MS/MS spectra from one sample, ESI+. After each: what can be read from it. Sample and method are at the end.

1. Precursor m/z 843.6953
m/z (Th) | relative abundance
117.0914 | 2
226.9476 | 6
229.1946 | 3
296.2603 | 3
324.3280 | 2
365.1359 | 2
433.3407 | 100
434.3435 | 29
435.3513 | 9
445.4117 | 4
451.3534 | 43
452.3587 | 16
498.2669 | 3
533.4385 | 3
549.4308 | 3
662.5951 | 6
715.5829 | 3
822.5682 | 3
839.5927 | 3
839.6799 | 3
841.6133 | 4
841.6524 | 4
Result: Best ion formula, uncertain: C58H92NaO2+. Confidence 0.85. Eluted at 11.8 min.
Annotated peaks: 433.3407 = C29H46NaO+

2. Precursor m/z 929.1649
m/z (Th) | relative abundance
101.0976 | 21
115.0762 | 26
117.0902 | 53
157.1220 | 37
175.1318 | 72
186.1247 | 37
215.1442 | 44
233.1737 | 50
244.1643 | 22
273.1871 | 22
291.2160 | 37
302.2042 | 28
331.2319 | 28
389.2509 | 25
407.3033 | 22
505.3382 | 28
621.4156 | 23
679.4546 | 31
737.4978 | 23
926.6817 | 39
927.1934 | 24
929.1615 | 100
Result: Fragments with one fitting formula: 157.1220 C9H17O2+. Eluted at 11.3 min.

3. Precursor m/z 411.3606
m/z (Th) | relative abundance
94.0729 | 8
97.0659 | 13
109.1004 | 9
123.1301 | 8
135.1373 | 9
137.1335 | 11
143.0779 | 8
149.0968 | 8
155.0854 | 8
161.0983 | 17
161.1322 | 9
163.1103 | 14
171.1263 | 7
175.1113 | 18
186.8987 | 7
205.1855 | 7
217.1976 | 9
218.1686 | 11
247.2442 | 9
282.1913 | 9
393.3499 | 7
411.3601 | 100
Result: Best ion formula, uncertain: C29H47O+. Eluted at 11.7 min.

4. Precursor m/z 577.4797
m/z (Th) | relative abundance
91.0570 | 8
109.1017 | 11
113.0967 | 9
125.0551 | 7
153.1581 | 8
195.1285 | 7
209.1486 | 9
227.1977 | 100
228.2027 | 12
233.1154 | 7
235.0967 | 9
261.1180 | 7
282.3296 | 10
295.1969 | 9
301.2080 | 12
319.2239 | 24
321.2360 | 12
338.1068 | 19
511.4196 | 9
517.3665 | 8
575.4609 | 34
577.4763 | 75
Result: Fragments with one fitting formula: 109.1017 C8H13+. Eluted at 11.5 min.

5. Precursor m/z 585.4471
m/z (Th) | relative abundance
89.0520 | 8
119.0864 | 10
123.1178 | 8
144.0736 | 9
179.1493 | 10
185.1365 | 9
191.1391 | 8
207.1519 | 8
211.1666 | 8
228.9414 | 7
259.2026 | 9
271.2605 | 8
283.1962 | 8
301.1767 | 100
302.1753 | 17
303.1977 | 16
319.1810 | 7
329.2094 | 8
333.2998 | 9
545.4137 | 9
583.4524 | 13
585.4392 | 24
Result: Best ion formula, uncertain: C37H61O5+. A better scan would help confirm this. Some main peaks are unassigned, so the spectrum may be mixed. Eluted at 11.1 min.

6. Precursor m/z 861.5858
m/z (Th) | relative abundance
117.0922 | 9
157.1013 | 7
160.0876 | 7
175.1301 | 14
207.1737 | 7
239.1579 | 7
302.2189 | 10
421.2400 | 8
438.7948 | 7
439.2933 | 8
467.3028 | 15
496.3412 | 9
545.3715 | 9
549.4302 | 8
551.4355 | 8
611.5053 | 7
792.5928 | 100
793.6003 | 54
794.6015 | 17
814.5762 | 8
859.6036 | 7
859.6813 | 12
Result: Fragments with one fitting formula: 157.1013 C12H13+. Eluted at 12.2 min.

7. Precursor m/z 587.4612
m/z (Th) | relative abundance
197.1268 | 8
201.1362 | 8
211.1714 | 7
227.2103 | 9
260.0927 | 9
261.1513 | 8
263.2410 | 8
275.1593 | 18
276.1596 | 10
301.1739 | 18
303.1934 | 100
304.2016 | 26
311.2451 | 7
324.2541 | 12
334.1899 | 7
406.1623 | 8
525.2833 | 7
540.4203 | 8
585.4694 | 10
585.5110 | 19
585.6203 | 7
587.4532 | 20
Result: Ranked ion formulas (unconfirmed): C32H63N2O7+ (62% of fragment height). Eluted at 11.8 min.

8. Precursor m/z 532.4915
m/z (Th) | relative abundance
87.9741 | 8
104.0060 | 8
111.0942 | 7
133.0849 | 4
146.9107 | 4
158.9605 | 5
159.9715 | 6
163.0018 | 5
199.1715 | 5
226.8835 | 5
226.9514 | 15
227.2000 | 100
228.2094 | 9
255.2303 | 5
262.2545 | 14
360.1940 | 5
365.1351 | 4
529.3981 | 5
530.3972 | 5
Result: Likely formula C31H62O5 ([M+NH4]+, ion C31H66NO5+). A better scan would help confirm this. Confidence 0.92. Eluted at 11.7 min.
Possible structures for C31H62O5 [M+NH4]+ (probability): 2-[2-(2-tridecoxyethoxy)ethoxy]ethyl dodecanoate, CCCCCCCCCCCCCOCCOCCOCCOC(=O)CCCCCCCCCCC: 44% | not listed: 56%
Annotated peaks: 227.2000 = C14H27O2+ | 255.2303 = C16H31O2+

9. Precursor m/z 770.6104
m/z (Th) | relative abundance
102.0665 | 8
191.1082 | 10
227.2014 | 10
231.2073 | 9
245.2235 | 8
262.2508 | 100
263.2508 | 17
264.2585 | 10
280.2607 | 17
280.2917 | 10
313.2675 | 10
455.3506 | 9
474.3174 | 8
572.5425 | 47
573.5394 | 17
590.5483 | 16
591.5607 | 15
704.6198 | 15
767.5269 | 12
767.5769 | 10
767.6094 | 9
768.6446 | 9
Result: Likely formula C44H83NO9 ([M+H]+, ion C44H84NO9+). Class: Sphingolipids. Confidence 0.90. Eluted at 11.9 min.
Annotated peaks: 262.2508 = C18H32N+ | 573.5394 = C42H69+ | 590.5483 = C38H72NO3+

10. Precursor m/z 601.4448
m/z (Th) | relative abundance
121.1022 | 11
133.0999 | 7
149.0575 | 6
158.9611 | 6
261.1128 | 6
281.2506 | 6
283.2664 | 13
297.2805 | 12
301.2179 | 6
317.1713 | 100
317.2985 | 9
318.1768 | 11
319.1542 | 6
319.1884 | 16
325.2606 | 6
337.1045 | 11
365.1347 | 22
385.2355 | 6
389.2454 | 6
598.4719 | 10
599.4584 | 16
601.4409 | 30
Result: Best ion formula, uncertain: C37H61O6+. A better scan would help confirm this. Some main peaks are unassigned, so the spectrum may be mixed. Eluted at 10.8 min.

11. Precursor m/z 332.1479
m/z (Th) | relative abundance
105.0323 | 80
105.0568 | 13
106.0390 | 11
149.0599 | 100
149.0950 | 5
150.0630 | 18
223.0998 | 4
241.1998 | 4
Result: Likely Diethylene glycol dibenzoate, O=C(OCCOCCOC(=O)c1ccccc1)c1ccccc1 (C18H18O5, [M+NH4]+). A better scan would help confirm this. Confidence 0.78. Eluted at 12.2 min.
Possible structures for C18H18O5 [M+NH4]+ (probability): Diethylene glycol dibenzoate, O=C(OCCOCCOC(=O)c1ccccc1)c1ccccc1: 78% | not listed: 22%
Annotated peaks: 105.0323 = C7H5O+ benzoyl | 149.0599 = C9H9O2+ | 149.0950 = C10H13O+

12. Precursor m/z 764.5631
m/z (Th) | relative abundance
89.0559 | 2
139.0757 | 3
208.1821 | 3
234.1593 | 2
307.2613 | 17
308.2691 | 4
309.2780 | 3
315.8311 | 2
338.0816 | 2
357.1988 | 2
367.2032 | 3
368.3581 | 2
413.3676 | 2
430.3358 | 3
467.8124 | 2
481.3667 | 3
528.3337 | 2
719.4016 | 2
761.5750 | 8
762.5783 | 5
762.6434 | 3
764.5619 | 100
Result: Composition C42H79NNaO9+; not identified further. This ion alone may not settle the call. Eluted at 10.9 min.

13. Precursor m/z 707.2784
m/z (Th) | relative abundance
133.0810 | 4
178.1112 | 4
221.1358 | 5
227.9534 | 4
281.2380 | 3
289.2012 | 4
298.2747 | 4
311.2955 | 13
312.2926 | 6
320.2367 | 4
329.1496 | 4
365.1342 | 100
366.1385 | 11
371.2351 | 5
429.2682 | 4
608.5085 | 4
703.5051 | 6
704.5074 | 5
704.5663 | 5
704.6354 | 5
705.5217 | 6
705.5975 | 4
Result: [2M+Na]+ of C20H22O5; a weak lead is Di(propylene glycol) dibenzoate, CC(COCC(C)OC(=O)c1ccccc1)OC(=O)c1ccccc1 or something close to it. This ion alone may not settle the call. Confidence 0.52. Eluted at 10.8 min.
Annotated peaks: 365.1342 = C20H22NaO5+

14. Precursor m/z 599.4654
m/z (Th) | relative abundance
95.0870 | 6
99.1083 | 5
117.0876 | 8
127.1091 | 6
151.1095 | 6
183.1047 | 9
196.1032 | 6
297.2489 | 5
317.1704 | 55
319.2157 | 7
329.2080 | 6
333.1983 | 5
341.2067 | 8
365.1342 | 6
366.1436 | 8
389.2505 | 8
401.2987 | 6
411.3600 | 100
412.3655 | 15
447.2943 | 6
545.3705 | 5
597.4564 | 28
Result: Best ion formula, uncertain: C38H63O5+. A better scan would help confirm this. Confidence 0.72. Eluted at 11.0 min.
Possible structures for C38H62O5 [M+H]+ (probability): CCC(CCC(C)C1CCC2C3C(=O)C=C4CC(OC(=O)CCCCCCCC(=O)O)CCC4(C)C3CCC12C)C(C)C (in silico): 10% | not listed: 90%
Annotated peaks: 411.3600 = C29H47O+

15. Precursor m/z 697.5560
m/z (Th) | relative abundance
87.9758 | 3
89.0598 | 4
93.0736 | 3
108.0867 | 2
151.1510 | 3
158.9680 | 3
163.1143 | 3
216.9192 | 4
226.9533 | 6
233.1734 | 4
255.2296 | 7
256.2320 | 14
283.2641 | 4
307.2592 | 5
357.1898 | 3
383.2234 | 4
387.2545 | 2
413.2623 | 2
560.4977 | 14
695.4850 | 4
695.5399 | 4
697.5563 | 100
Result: Fragments with one fitting formula: 89.0598 C4H9O2+. Possible markers: 89.0598 (polyethylene glycol unit). Eluted at 12.5 min.

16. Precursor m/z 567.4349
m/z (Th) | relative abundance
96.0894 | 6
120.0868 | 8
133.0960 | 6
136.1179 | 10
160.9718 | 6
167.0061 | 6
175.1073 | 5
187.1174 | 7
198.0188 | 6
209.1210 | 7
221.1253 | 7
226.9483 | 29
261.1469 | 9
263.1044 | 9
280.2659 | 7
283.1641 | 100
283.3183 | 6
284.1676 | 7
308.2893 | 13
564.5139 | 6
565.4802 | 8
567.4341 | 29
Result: Best ion formula, uncertain: C35H60NaO4+. This ion alone may not settle the call. Eluted at 11.8 min.

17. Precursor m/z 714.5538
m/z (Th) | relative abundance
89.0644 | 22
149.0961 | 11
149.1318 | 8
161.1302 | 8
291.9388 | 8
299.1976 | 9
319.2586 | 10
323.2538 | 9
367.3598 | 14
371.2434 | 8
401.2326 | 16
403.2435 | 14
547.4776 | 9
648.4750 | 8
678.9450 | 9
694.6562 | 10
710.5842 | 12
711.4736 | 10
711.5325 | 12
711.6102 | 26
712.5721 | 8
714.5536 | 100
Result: Fragments with one fitting formula: 149.1318 C11H17+, 149.0961 C10H13O+. Eluted at 11.5 min.

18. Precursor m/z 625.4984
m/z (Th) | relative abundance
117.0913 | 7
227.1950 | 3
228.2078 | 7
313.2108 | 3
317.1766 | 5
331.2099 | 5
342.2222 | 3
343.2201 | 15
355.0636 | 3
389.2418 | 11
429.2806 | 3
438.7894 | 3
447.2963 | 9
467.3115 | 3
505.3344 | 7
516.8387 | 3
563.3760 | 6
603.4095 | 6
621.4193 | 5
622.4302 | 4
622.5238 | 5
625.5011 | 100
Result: Best ion formula, uncertain: C35H70NaO7+. This ion alone may not settle the call. Eluted at 11.7 min.

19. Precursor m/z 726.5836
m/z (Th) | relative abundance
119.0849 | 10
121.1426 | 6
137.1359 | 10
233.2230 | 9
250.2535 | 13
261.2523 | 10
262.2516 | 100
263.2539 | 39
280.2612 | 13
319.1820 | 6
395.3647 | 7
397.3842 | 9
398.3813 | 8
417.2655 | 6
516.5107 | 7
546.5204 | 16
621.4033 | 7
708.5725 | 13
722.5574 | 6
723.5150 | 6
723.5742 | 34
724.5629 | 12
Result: Likely the lipid HexCer 36:2;O2 (C42H79NO8, [M+H]+). Confidence 0.87. Eluted at 11.3 min.
Annotated peaks: 119.0849 = C9H11+ | 262.2516 = C18H32N+ | 280.2612 = C18H34NO+ | 395.3647 = C29H47+ | 516.5107 = C35H66NO+ | 546.5204 = C36H68NO2+ | 708.5725 = C42H78NO7+

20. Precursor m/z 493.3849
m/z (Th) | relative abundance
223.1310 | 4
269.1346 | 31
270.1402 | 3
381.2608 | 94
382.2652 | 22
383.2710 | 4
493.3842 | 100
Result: Likely formula C28H54O5 ([M+Na]+, ion C28H54NaO5+). Confidence 0.84. Eluted at 11.2 min.
Possible structures for C28H54O5 [M+Na]+ (probability): 2-ethylhexyl 6-[6-(2-ethylhexoxy)-6-oxohexoxy]hexanoate, CCCCC(CC)COC(=O)CCCCCOCCCCCC(=O)OCC(CC)CCCC: 21% | CCCCC(CC)COC(=O)CC(OCC(CC)CCCC)C(=O)OCC(CC)CCCC (in silico): 3% | not listed: 76%
Annotated peaks: 223.1310 = C13H19O3+ | 269.1346 = C12H22NaO5+ | 381.2608 = C20H38NaO5+ | 493.3842 = C28H54NaO5+ (precursor)

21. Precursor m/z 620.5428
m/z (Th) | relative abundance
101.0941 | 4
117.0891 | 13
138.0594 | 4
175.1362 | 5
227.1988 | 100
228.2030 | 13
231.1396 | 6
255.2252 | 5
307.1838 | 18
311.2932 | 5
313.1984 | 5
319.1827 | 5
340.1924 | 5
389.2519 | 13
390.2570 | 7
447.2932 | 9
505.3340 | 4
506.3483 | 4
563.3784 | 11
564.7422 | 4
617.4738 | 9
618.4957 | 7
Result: [M+NH4]+ of C35H70O7; a weak lead is CCCCCCCCCCCCCOCCOCCOCCOCCOCCOC(=O)CCCCCCCCCCC or something close to it. A better scan would help confirm this. Confidence 0.54. Eluted at 11.4 min.
Possible structures for C35H70O7 [M+NH4]+ (probability): CCCCCCCCCCCCCOCCOCCOCCOCCOCCOC(=O)CCCCCCCCCCC: 54% | not listed: 46%
Annotated peaks: 227.1988 = C14H27O2+ | 311.2932 = C20H39O2+ | 313.1984 = C17H29O5+

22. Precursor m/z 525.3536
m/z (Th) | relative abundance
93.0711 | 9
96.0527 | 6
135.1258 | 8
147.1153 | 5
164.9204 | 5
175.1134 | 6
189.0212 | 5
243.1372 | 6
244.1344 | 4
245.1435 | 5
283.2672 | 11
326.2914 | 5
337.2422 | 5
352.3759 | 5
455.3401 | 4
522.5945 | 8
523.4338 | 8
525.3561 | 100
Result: Best ion formula, uncertain: C31H50NaO5+. A better scan would help confirm this. Eluted at 10.7 min.

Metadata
Organism or sample type: Homo sapiens
Instrument: maXis
Study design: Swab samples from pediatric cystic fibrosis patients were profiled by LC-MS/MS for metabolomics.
Clinical group: pediatric cystic fibrosis
Method: maXis LC-MS/MS
Title: Pediatric CF samples
Keywords: Cystic fibrosis, pediatric
